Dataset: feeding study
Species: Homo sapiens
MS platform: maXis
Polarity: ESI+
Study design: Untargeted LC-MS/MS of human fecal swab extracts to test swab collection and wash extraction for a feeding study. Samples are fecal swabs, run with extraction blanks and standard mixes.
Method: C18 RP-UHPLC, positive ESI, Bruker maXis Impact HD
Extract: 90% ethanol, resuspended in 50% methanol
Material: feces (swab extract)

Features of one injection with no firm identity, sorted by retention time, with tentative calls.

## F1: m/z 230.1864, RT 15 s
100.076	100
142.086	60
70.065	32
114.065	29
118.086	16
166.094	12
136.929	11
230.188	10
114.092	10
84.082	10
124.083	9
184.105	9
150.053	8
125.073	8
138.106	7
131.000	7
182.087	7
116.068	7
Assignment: Likely formula C11H23N3O2 ([M+H]+, ion C11H24N3O2+).
Peak formulas, by exact mass: m/z 70.065 C4H8N+ loss of C7H16N2O2; m/z 84.082 C5H10N+ loss of C6H14N2O2; m/z 100.076 C5H10NO+ loss of C6H14N2O; m/z 114.065 C4H8N3O+ loss of C7H16O; m/z 114.092 C6H12NO+ loss of C5H12N2O; m/z 118.086 C5H12NO2+ loss of C6H12N2; m/z 142.086 C7H12NO2+ loss of C4H12N2; m/z 230.188 C11H24N3O2+ (precursor)

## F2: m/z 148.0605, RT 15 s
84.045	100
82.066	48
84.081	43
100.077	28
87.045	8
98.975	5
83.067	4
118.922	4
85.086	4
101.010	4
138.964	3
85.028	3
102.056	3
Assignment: Best structure, with high confidence: glutamic acid, NC(CCC(=O)O)C(=O)O (C5H9NO4, [M+H]+).

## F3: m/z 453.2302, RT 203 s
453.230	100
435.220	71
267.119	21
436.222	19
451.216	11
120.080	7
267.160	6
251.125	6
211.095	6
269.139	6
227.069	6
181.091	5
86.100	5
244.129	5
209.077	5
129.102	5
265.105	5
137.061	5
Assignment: Losses from the precursor: H2O to 435.220.

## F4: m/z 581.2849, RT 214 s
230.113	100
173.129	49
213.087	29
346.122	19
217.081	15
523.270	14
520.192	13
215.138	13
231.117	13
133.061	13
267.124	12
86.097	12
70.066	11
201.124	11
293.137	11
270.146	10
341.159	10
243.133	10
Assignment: Fragments with one fitting formula: 86.097 C5H12N+, 70.066 C4H8N+.

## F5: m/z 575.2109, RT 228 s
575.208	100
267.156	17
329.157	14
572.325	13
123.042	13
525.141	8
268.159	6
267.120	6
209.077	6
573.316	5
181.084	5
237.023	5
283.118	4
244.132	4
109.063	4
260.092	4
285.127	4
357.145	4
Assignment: Likely formula C27H36O12 ([M+Na]+, ion C27H36NaO12+). This ion alone may not settle the call.
Peak formulas, by exact mass: m/z 357.145 C24H21O3+; m/z 575.208 C27H36NaO12+ (precursor)

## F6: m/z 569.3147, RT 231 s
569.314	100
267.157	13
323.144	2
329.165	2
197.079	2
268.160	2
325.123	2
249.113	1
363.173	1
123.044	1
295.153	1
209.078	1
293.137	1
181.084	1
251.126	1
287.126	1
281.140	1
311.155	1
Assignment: [M+Na]+ of C24H50O13, probably dodecaethylene glycol, OCCOCCOCCOCCOCCOCCOCCOCCOCCOCCOCCOCCO. This ion alone may not settle the call.
Peak formulas, by exact mass: m/z 249.113 C14H17O4+; m/z 281.140 C15H21O5+; m/z 569.314 C24H50NaO13+ (precursor)

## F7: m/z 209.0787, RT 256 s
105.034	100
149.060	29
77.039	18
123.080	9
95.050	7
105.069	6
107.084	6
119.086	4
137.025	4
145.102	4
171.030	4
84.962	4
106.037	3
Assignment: Likely formula C11H12O4 ([M+H]+, ion C11H13O4+). This scan alone may not settle the call.
Peak formulas, by exact mass: m/z 77.039 C6H5+ loss of C5H8O4; m/z 95.050 C6H7O+ loss of C5H6O3; m/z 105.034 C7H5O+ loss of C4H8O3; m/z 105.069 C8H9+ loss of C3H4O4; m/z 119.086 C9H11+ loss of C2H2O4; m/z 149.060 C9H9O2+ loss of C2H4O2

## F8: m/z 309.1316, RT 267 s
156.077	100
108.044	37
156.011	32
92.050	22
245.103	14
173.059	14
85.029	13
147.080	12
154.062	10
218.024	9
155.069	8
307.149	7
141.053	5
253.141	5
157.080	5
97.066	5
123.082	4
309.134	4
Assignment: Losses from the precursor: C6H10O5 to 147.080. Fragments with one fitting formula: 85.029 C4H5O2+.
